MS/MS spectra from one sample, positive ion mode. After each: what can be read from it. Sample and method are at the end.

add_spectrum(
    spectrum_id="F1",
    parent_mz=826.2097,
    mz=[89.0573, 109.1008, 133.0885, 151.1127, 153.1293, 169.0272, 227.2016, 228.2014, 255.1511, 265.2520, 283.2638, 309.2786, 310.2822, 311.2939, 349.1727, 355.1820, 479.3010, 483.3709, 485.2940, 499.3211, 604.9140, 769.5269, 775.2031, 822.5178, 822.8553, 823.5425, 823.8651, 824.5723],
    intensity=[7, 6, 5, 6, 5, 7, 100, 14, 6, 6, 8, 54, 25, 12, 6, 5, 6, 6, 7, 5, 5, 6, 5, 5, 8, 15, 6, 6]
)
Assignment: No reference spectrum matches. No confident formula. Fragments with one fitting formula: 151.1127 C10H15O+, 109.1008 C8H13+. It comes off at 525 s.

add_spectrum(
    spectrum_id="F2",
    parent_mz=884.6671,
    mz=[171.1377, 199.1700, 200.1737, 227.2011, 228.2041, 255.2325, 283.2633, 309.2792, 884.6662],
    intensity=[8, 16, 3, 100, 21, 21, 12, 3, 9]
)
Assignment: Ion C46H94NO14+, likely [M+NH4]+ of C46H90O14; structure open. (p = 0.94). It comes off at 525 s.
Candidates for C46H90O14 [M+NH4]+, with the chance of each: CCCCCCCCCCCC(=O)OCCOCCOCCOCCOCCOCCOCCOCCOCCOCCOCCOC(=O)CCCCCCCCCCC (0.30); CCCCCCCCCCCCCC(=O)OCCOCCOCCOCCOCCOCCOCCOCCOCCOCCOCCOC(=O)CCCCCCCCC (in silico) (0.08); not listed (0.62)
Assigned peaks: 171.1377: C10H19O2+; 199.1700: C12H23O2+; 227.2011: C14H27O2+; 255.2325: C16H31O2+; 283.2633: C18H35O2+; 884.6662: precursor

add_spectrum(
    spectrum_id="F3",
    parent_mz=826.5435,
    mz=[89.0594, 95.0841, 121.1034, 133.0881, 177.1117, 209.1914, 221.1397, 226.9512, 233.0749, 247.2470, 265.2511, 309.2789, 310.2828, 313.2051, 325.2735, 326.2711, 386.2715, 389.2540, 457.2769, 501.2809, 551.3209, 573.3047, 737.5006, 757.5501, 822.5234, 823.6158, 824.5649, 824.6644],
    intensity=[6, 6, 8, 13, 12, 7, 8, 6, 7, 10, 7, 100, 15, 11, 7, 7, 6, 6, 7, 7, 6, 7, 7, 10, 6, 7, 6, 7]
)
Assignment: Likely the lipid PI 32:1 (C41H77O13P, [M+NH4]+). (p = 0.71). It comes off at 530 s.
Assigned peaks: 89.0594: C4H9O2+; 177.1117: C8H17O4+; 209.1914: C14H25O+; 221.1397: C10H21O5+; 265.2511: C18H33O+; 309.2789: C20H37O2+; 313.2051: C20H27NO2+•; 325.2735: C20H37O3+; 326.2711: C19H36NO3+; 386.2715: C24H36NO3+; 389.2540: C20H37O7+; 457.2769: C24H41O8+; 501.2809: C22H46O10P+; 551.3209: C23H52O12P+; 573.3047: C25H50O12P+

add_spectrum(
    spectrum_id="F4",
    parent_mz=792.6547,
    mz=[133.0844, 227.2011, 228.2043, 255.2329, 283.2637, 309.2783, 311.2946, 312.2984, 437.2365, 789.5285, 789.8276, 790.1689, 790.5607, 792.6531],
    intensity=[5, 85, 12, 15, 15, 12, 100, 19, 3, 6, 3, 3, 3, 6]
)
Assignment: Tentatively CCCCCCCCCCCCCCCCCC(=O)OCCOCCOCCOCCOCCOCCOCCOC(=O)CCCCCCCCCCC or a related isomer (C44H86O10, [M+NH4]+). Class: Glycerolipids. (p = 0.55). It comes off at 533 s.
Candidates for C44H86O10 [M+NH4]+, with the chance of each: CCCCCCCCCCCCCCCCCC(=O)OCCOCCOCCOCCOCCOCCOCCOC(=O)CCCCCCCCCCC (0.55); not listed (0.45)
Assigned peaks: 227.2011: C14H27O2+; 255.2329: C16H31O2+; 283.2637: C18H35O2+; 309.2783: C20H37O2+; 311.2946: C20H39O2+; 792.6531: precursor

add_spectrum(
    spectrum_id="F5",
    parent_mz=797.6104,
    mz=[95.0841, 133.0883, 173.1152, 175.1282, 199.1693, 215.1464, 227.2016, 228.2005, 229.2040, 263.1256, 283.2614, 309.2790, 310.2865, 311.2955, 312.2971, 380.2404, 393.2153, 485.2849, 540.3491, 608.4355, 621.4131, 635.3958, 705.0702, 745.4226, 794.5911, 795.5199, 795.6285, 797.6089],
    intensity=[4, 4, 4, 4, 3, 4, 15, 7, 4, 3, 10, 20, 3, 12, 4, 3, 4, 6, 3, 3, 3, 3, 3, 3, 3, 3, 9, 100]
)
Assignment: Ion formula probably C44H86NaO10+. This ion alone may not settle the call. It comes off at 535 s.

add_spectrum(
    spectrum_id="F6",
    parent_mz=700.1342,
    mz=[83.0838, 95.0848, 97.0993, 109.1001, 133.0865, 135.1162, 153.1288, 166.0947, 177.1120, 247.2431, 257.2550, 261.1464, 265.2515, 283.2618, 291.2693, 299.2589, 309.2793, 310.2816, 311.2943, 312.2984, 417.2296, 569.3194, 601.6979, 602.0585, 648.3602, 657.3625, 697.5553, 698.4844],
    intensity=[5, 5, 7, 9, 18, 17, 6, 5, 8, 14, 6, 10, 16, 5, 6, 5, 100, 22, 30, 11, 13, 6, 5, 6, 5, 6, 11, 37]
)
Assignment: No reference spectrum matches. No confident formula. Fragments with one fitting formula: 135.1162 C10H15+, 133.0865 C6H13O3+, 95.0848 C7H11+. Possible markers: 133.0865 (polyethylene glycol unit). It comes off at 535 s.

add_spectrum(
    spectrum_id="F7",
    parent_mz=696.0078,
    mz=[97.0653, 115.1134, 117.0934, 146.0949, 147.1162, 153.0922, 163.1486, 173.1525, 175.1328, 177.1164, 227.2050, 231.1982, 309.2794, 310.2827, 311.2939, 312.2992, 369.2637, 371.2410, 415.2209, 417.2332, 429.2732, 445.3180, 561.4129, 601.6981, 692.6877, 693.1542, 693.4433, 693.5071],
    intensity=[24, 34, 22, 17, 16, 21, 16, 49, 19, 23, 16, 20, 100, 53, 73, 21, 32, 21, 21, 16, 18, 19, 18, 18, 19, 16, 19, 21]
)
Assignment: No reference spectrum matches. No confident formula. Fragments with one fitting formula: 163.1486 C12H19+, 147.1162 C11H15+, 97.0653 C6H9O+. It comes off at 541 s.

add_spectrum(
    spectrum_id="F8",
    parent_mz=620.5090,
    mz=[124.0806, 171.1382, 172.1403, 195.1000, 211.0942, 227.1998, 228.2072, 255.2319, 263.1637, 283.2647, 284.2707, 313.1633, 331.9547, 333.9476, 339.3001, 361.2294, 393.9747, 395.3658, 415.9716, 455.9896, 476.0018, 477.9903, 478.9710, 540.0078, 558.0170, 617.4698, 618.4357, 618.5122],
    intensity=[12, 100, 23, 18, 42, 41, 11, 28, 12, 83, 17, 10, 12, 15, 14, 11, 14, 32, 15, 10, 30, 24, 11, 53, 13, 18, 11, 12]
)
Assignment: Ion formula probably C34H70NO8+. It comes off at 542 s.

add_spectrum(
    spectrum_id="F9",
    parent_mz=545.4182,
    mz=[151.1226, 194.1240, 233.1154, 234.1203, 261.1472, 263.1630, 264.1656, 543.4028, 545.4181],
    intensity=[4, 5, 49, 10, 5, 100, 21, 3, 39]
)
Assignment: Ion formula probably C34H57O5+. This scan alone may not settle the call. (p = 0.78). It comes off at 547 s.
Assigned peaks: 261.1472: C16H21O3+; 263.1630: C16H23O3+; 545.4181: precursor

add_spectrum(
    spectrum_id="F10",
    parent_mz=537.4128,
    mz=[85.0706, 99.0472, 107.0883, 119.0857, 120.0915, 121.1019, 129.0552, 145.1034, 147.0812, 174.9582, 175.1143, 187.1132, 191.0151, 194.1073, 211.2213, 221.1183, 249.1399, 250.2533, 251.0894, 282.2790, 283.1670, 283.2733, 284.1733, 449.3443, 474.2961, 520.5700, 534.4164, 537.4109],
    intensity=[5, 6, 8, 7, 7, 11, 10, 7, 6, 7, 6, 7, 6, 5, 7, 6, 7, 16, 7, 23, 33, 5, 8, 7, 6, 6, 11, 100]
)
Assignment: Ion formula probably C30H58NaO6+. This ion alone may not settle the call. It comes off at 548 s.

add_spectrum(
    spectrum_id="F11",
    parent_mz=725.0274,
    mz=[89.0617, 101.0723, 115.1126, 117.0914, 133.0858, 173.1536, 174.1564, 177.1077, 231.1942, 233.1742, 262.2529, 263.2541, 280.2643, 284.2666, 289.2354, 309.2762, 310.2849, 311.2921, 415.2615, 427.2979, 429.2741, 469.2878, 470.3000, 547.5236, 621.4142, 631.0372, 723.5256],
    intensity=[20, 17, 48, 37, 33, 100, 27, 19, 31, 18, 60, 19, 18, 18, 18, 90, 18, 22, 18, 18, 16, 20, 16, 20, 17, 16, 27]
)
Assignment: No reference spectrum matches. No confident formula. Fragments with one fitting formula: 117.0914 C6H13O2+, 115.1126 C7H15O+. It comes off at 549 s.

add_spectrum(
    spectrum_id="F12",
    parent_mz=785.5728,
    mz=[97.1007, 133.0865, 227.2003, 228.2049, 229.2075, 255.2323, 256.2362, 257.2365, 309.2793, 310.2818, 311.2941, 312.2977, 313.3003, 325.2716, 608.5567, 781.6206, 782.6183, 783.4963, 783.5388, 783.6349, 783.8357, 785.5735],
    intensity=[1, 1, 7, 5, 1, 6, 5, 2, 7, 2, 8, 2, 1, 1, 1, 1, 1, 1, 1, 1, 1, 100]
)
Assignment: Ion C42H82NaO11+, likely [M+Na]+ of C42H82O11; structure open. This ion alone may not settle the call. (p = 0.89). It comes off at 552 s.
Assigned peaks: 97.1007: C7H13+; 227.2003: C14H27O2+; 255.2323: C16H31O2+; 309.2793: C20H37O2+; 311.2941: C20H39O2+; 325.2716: C18H38NaO3+; 785.5735: precursor

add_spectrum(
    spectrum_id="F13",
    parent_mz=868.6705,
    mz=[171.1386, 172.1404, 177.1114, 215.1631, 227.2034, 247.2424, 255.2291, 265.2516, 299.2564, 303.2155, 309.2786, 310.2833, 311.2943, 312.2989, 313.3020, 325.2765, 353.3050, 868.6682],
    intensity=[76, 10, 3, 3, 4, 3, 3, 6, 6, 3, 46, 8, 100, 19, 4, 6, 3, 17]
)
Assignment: Ion C46H94NO13+, likely [M+NH4]+ of C46H90O13; structure open. This scan alone may not settle the call. (p = 0.86). It comes off at 553 s.
Candidates for C46H90O13 [M+NH4]+, with the chance of each: CCCCCCCCCCCCCC(=O)OCCOCCOCCOCCOCCOCCOCCOCCOCCOCCOC(=O)CCCCCCCCCCC (in silico) (0.18); not listed (0.82)
Assigned peaks: 171.1386: C10H19O2+; 265.2516: C18H33O+; 299.2564: C18H35O3+; 309.2786: C20H37O2+; 311.2943: C20H39O2+; 868.6682: precursor

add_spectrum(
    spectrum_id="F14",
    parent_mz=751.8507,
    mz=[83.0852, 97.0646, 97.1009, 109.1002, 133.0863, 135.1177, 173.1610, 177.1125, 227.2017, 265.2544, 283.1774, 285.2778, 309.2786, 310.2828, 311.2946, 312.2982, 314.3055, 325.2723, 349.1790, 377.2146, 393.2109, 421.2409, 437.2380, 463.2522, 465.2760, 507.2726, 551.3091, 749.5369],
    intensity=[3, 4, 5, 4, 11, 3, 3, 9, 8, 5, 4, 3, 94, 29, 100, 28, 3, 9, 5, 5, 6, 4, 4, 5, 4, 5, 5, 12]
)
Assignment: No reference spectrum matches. No confident formula. Fragments with one fitting formula: 133.0863 C6H13O3+, 97.1009 C7H13+. It comes off at 554 s.

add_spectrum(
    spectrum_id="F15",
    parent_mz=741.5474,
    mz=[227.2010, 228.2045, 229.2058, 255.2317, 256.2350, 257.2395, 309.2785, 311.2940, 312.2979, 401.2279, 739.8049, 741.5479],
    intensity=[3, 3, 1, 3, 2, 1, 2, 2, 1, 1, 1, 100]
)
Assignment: Ion C40H78NaO10+, likely [M+Na]+ of C40H78O10; structure open. This ion alone may not settle the call. (p = 0.86). It comes off at 555 s.
Assigned peaks: 227.2010: C14H27O2+; 255.2317: C16H31O2+; 311.2940: C20H39O2+; 741.5479: precursor

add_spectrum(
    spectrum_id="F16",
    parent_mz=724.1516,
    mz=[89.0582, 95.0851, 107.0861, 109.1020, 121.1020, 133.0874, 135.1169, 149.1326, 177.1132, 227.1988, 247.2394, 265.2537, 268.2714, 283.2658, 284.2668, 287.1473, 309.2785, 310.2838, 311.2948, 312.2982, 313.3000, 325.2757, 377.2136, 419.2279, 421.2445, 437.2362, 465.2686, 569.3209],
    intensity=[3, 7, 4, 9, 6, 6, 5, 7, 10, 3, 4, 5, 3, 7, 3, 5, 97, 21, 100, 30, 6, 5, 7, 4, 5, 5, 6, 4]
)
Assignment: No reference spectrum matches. No confident formula. Fragments with one fitting formula: 149.1326 C11H17+, 135.1169 C10H15+, 121.1020 C9H13+, 109.1020 C8H13+, 95.0851 C7H11+. It comes off at 556 s.

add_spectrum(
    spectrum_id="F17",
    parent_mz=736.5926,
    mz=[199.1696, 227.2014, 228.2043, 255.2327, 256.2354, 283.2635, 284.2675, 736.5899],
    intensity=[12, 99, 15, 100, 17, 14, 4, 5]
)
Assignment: Ion C40H82NO10+, likely [M+NH4]+ of C40H78O10; structure open. This scan alone may not settle the call. (p = 0.89). It comes off at 557 s.
Candidates for C40H78O10 [M+NH4]+, with the chance of each: CCCCCCCCCCCCCC(=O)OCCOCCOCCOCCOCCOCCOCCOC(=O)CCCCCCCCCCC (in silico) (0.15); not listed (0.85)
Assigned peaks: 199.1696: C12H23O2+; 227.2014: C14H27O2+; 255.2327: C16H31O2+; 283.2635: C18H35O2+; 736.5899: precursor

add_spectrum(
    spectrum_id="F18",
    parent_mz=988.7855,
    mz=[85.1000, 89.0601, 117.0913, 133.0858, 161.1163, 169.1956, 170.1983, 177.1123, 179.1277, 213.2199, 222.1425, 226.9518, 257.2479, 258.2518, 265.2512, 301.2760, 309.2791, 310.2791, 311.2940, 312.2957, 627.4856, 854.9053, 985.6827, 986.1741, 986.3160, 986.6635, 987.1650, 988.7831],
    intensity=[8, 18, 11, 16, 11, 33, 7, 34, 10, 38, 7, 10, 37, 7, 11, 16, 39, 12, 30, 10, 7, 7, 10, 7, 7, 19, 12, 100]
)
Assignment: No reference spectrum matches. No confident formula. Fragments with one fitting formula: 169.1956 C12H25+, 89.0601 C4H9O2+. Possible markers: 89.0601 (polyethylene glycol unit). It comes off at 557 s.

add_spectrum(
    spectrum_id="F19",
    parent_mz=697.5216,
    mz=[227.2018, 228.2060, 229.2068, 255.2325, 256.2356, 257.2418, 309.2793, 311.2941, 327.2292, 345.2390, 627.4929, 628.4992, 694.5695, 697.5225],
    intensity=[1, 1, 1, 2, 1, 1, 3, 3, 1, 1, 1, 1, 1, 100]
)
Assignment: Ion C38H74NaO9+, likely [M+Na]+ of C38H74O9; structure open. This ion alone may not settle the call. (p = 0.86). It comes off at 558 s.
Assigned peaks: 227.2018: C14H27O2+; 255.2325: C16H31O2+; 309.2793: C20H37O2+; 311.2941: C20H39O2+; 697.5225: precursor

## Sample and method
Source: Homo sapiens
Mass spectrometer: maXis
Run details: treatment: immunosuppressant therapy after organ transplant; time: clinic visit; side: Right; material: face skin swab; method: reverse phase C18, ESI positive, maXis Impact HD; extract: methanol 100%; clinical group: transplant recipients, chronic illness
Study: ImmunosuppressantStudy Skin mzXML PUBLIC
